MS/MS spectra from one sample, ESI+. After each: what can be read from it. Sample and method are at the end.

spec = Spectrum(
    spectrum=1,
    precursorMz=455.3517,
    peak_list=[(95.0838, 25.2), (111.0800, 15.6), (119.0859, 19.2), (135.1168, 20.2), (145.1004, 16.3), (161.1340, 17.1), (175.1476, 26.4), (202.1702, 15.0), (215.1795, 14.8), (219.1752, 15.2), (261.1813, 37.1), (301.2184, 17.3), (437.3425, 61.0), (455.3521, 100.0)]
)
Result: C30H47O3+; most likely C30H46O3 as [M+H]+. No structure assigned. RT = 7.0 min

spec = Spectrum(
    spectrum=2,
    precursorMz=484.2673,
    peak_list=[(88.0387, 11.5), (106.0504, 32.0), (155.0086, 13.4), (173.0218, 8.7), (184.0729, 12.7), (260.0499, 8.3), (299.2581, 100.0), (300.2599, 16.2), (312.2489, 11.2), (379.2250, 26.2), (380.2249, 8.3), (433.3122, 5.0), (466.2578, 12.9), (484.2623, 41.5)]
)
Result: A weak lead: LPS 15:0, C21H42NO9P, [M+H]+. Estimated probability 0.52. RT = 6.9 min.
Assigned peaks: 484.2623 C21H43NO9P+ precursor; 379.2250 C18H36O6P+; 299.2581 C18H35O3+; 184.0729 C5H15NO4P+; 173.0218 C3H10O6P+; 106.0504 C3H8NO3+; 88.0387 C3H6NO2+

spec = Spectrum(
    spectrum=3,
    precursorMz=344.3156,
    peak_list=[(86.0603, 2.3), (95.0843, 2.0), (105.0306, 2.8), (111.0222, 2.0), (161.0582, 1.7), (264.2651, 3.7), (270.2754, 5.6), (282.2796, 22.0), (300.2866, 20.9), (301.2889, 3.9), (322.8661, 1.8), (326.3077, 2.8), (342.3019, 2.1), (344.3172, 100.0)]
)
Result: Composition C20H42NO3+; not identified further. RT = 7.3 min

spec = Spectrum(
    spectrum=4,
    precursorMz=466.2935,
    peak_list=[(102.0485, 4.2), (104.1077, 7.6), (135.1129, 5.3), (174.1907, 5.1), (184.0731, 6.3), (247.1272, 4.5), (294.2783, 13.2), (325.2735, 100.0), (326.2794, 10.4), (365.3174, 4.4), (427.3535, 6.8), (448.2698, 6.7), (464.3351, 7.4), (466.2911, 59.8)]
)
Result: Tentative composition C22H45NO7P+. Class: Glycerophospholipids. Estimated probability 0.87. RT = 7.3 min.
Assigned peaks: 466.2911 C22H45NO7P+ precursor; 325.2735 C20H37O3+; 294.2783 C19H36NO+; 184.0731 C5H15NO4P+; 104.1077 C5H14NO+

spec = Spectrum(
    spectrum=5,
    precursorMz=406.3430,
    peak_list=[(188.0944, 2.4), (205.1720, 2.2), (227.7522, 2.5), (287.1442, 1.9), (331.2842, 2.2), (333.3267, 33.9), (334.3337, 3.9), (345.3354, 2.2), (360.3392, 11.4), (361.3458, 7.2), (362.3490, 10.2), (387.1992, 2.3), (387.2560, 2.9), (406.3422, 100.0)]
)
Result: C24H44N3O2+; most likely C24H43N3O2 as [M+H]+. No structure assigned. Class: Carboxylic acids and derivatives. A better scan would help confirm this. Estimated probability 0.92. RT = 7.0 min.
Assigned peaks: 406.3422 C24H44N3O2+ precursor; 361.3458 C23H43N3+•; 333.3267 C22H41N2+ loss of C2H3NO2

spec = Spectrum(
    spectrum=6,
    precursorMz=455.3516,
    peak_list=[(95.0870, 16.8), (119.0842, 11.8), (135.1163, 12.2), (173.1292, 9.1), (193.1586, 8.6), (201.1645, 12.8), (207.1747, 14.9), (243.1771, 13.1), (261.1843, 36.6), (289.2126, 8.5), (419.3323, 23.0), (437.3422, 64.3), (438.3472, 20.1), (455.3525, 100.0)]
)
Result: C30H47O3+; most likely C30H46O3 as [M+H]+. No structure assigned. Estimated probability 0.74. RT = 7.0 min.
Assigned peaks: 455.3525 C30H47O3+ precursor; 437.3422 C30H45O2+ loss of H2O; 261.1843 C17H25O2+; 207.1747 C14H23O+; 201.1645 C15H21+; 193.1586 C13H21O+; 135.1163 C10H15+

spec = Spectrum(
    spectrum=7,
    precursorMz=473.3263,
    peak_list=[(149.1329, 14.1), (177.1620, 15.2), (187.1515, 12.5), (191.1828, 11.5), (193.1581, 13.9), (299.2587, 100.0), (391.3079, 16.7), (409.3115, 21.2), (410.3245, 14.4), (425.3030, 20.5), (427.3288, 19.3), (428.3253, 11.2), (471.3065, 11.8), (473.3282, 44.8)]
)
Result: Composition C29H45O5+; not identified further. RT = 7.3 min

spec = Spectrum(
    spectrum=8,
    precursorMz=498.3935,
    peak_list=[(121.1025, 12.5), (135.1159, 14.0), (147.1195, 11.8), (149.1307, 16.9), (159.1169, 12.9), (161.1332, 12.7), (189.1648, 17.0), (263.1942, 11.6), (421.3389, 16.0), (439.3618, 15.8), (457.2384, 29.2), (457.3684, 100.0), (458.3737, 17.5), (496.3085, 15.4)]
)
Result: Tentative composition C32H52NO3+. Another ion of the same compound would help confirm this. RT = 7.2 min

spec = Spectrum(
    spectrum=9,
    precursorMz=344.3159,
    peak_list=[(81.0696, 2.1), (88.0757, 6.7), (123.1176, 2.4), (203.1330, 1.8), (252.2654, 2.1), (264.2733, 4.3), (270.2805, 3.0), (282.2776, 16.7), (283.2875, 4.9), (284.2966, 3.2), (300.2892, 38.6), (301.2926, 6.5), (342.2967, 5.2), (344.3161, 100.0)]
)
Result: Tentative composition C20H42NO3+. A better scan would help confirm this. Estimated probability 0.85. RT = 7.3 min.
Assigned peaks: 344.3161 C20H42NO3+ precursor; 300.2892 C18H38NO2+ loss of C2H4O; 123.1176 C9H15+; 88.0757 C4H10NO+; 81.0696 C6H9+

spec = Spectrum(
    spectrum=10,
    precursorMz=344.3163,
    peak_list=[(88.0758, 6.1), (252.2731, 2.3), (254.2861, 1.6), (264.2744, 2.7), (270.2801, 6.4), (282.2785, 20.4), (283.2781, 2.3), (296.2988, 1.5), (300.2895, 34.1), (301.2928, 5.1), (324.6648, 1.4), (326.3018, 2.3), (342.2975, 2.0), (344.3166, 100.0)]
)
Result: Tentative composition C20H42NO3+. A better scan would help confirm this. Estimated probability 0.85. RT = 7.3 min.
Assigned peaks: 344.3166 C20H42NO3+ precursor; 300.2895 C18H38NO2+ loss of C2H4O; 282.2785 C18H36NO+ loss of C2H6O2; 88.0758 C4H10NO+

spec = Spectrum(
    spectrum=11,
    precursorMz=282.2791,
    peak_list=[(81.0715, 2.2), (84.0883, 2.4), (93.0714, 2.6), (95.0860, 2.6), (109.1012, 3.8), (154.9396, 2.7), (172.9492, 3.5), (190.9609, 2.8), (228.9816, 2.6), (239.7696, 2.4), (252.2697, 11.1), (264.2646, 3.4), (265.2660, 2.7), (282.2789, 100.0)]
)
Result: Composition C18H36NO+; not identified further. RT = 6.9 min

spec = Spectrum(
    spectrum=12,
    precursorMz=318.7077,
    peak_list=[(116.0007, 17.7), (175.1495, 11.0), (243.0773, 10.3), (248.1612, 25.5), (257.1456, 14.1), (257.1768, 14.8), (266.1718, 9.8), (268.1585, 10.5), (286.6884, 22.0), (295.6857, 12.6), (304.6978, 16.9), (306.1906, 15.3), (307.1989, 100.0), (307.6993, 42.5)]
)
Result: No confident match or formula. RT = 7.2 min

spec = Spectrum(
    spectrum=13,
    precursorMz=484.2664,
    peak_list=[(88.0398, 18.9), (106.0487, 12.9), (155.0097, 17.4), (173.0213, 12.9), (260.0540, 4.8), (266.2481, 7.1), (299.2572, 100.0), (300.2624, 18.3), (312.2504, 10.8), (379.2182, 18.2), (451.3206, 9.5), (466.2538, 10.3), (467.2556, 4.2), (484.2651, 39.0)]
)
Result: A weak lead: LPS 15:0, C21H42NO9P, [M+H]+. Estimated probability 0.53. RT = 6.9 min.
Assigned peaks: 484.2651 C21H43NO9P+ precursor; 299.2572 C18H35O3+; 266.2481 C17H32NO+; 173.0213 C3H10O6P+; 155.0097 C3H8O5P+; 88.0398 C3H6NO2+

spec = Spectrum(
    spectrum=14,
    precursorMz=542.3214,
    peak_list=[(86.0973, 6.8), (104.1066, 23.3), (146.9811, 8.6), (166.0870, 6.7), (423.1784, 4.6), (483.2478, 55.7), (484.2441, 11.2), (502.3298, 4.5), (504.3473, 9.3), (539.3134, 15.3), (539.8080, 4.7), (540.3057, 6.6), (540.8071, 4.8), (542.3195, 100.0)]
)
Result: A weak lead: LPC 18:2, C26H50NO7P, [M+Na]+. Estimated probability 0.63. RT = 7.2 min.
Assigned peaks: 542.3195 C26H50NNaO7P+ precursor; 502.3298 C26H49NO6P+ loss of HNaO; 484.2441 C22H40NNaO7P+ loss of C4H10; 483.2478 C23H41NaO7P+ loss of C3H9N; 166.0870 C9H12NO2+; 146.9811 C2H5NaO4P+; 104.1066 C5H14NO+; 86.0973 C5H12N+

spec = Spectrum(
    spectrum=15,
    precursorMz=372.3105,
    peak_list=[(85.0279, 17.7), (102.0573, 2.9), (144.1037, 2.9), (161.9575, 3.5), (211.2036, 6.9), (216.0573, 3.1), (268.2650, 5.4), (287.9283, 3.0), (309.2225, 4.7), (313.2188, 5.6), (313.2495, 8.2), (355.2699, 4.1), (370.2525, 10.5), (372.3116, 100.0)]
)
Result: Tentative composition C21H42NO4+. RT = 7.0 min

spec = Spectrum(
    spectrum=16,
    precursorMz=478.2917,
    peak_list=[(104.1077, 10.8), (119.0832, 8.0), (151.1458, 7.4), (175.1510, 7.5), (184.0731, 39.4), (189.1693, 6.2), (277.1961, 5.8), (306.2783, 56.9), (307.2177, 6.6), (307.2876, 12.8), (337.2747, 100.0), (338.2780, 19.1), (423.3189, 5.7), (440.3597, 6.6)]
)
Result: Tentative composition C23H45NO7P+. Class: Glycerophospholipids. Estimated probability 0.86. RT = 7.1 min.
Assigned peaks: 306.2783 C20H36NO+; 184.0731 C5H15NO4P+; 104.1077 C5H14NO+

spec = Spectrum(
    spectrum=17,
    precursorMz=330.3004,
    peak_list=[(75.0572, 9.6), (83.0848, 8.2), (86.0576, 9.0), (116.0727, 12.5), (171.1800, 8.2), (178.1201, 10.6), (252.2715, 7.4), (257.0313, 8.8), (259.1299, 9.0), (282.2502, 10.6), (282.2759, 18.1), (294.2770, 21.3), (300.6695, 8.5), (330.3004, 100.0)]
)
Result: Tentative composition C19H40NO3+. RT = 7.1 min

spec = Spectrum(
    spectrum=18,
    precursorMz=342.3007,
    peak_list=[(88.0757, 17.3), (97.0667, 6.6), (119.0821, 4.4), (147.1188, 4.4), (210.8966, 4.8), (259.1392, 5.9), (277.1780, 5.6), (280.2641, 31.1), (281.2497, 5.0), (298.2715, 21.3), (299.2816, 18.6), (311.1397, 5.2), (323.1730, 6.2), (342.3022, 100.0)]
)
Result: Small ions: 88.0757 C4H10NO+. RT = 6.9 min

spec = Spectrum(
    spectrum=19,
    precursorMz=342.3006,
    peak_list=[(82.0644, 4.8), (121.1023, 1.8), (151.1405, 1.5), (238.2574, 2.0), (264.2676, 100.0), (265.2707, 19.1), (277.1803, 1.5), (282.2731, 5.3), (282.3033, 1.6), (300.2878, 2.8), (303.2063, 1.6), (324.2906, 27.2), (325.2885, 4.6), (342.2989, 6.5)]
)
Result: Likely the lipid Cer 20:1;O2 (C20H39NO3, [M+H]+). A better scan would help confirm this. Estimated probability 0.76. RT = 7.4 min.
Assigned peaks: 342.2989 C20H40NO3+ precursor; 264.2676 C18H34N+ loss of C2H6O3; 82.0644 C5H8N+

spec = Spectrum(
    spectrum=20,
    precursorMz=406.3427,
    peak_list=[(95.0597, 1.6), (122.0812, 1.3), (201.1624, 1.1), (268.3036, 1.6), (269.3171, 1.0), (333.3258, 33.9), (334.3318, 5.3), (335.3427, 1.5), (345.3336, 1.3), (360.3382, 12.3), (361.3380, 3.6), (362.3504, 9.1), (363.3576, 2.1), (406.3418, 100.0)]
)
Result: Precursor loses CH2O2 to 360.3382. Formula candidates: C24H44N3O2+ 0.52. Top candidate: [M+H]+ of C24H43N3O2. Under C24H44N3O2+: fragments: 360.3382 C23H42N3+, 335.3427 C22H43N2+, 333.3258 C22H41N2+, 95.0597 C5H7N2+. RT = 6.9 min

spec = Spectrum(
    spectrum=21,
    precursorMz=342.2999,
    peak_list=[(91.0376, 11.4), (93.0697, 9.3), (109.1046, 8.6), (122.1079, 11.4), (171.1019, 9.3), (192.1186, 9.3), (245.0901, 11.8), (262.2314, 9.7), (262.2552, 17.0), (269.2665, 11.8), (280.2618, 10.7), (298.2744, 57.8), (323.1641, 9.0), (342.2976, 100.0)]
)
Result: Small ions: 171.1019 C9H15O3+, 93.0697 C7H9+. Formula candidates: C20H40NO3+ 0.09. RT = 7.0 min

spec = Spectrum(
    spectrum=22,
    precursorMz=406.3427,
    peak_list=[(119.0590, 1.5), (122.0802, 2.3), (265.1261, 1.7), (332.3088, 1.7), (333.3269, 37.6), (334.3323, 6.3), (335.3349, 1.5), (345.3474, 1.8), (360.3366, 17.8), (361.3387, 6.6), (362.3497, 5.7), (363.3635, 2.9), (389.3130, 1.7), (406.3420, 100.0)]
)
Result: Precursor loses CH2O2 to 360.3366. Formula candidates: C24H44N3O2+ 0.59. Top candidate: [M+H]+ of C24H43N3O2. Under C24H44N3O2+: fragment formulas: 360.3366 C23H42N3+, 333.3269 C22H41N2+. RT = 6.9 min

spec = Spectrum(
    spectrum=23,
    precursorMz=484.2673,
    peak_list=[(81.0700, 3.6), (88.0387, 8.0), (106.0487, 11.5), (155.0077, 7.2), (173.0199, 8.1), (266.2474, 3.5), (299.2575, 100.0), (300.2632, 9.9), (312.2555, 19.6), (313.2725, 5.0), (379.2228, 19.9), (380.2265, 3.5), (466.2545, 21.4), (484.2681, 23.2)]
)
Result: A weak lead: LPS 15:0, C21H42NO9P, [M+H]+. Estimated probability 0.53. RT = 6.9 min.
Assigned peaks: 484.2681 C21H43NO9P+ precursor; 466.2545 C21H41NO8P+ loss of H2O; 379.2228 C18H36O6P+; 313.2725 C19H37O3+; 299.2575 C18H35O3+; 173.0199 C3H10O6P+; 88.0387 C3H6NO2+

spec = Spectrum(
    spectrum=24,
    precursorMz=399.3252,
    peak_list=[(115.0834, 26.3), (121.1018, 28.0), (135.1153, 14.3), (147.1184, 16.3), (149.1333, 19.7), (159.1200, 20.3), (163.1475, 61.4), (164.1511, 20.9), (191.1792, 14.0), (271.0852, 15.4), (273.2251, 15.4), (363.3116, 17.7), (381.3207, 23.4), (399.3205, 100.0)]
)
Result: Small ions: 163.1475 C12H19+. RT = 7.2 min

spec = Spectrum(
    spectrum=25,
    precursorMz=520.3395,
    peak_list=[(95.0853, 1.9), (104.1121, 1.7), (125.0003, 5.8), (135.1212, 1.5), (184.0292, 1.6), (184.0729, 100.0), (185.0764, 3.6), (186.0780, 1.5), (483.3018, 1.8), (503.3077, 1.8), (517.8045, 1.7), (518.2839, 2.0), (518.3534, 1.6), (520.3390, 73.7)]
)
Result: A weak lead: LPC 18:2, C26H50NO7P, [M+H]+. A better scan would help confirm this. Estimated probability 0.69. RT = 7.1 min.
Assigned peaks: 520.3390 C26H51NO7P+ precursor; 184.0729 C5H15NO4P+; 125.0003 C2H6O4P+

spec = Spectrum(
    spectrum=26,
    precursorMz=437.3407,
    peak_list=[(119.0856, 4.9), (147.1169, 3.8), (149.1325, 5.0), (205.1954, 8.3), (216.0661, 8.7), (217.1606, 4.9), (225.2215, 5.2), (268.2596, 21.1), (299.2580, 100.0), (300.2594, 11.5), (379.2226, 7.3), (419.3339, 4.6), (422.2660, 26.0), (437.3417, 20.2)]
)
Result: Formula candidates: C22H49N2O4S+ 0.58. Top candidate: [M+H]+ of C22H48N2O4S. Under C22H49N2O4S+: fragment formulas: 299.2580 C18H35O3+, 225.2215 C15H29O+, 205.1954 C15H25+, 149.1325 C11H17+, 119.0856 C9H11+. RT = 7.0 min

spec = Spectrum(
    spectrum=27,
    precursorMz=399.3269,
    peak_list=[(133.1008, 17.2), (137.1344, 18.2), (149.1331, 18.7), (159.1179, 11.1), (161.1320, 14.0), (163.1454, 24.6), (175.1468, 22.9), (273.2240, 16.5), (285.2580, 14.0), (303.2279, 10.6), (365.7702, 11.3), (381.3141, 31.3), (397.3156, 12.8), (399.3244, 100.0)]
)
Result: Composition C27H43O2+; not identified further. A better scan would help confirm this. RT = 7.2 min

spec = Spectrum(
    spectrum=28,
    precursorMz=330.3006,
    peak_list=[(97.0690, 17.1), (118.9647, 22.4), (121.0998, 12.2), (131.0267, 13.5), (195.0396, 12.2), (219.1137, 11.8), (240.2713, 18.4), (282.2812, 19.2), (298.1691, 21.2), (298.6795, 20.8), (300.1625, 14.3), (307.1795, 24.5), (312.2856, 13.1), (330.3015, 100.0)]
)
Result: Tentative composition C19H40NO3+. A better scan would help confirm this. Some main peaks are unassigned, so the spectrum may be mixed. RT = 7.1 min

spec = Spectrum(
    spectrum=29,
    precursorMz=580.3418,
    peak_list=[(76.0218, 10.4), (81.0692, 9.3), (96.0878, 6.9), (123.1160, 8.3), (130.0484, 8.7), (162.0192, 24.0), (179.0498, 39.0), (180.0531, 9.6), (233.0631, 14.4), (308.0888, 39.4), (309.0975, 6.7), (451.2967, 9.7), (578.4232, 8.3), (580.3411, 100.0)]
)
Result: Composition C30H50N3O6S+; not identified further. A better scan would help confirm this. Estimated probability 0.96. RT = 7.4 min.
Assigned peaks: 580.3411 C30H50N3O6S+ precursor; 451.2967 C28H39N2O3+; 233.0631 C13H13O2S+; 179.0498 C13H7O+; 123.1160 C9H15+; 81.0692 C6H9+; 76.0218 C2H6NS+

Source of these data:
Species: Mus musculus
Acquired on: Bruker impact HD (Q-TOF)
Preparation in this study: Tissue and biofluid extracts analysed by LC-MS/MS on a Bruker impact HD Q-TOF.
This injection: time: embryonic day 17.5
Data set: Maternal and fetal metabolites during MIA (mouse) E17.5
